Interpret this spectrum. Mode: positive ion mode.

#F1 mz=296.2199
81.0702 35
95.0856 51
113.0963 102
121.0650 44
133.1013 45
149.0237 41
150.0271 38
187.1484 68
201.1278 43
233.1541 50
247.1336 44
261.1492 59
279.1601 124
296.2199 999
By mass alone: 113.0963 C7H13O+, 95.0856 C7H11+, 81.0702 C6H9+. RT = 552 s

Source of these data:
Source given for the study: Ocean Environmental Samples
Mass spectrometer: Q Exactive
Method: Q Exactive LC-MS
Project: 220420 PlumesBlooms EnvMetabOrbi
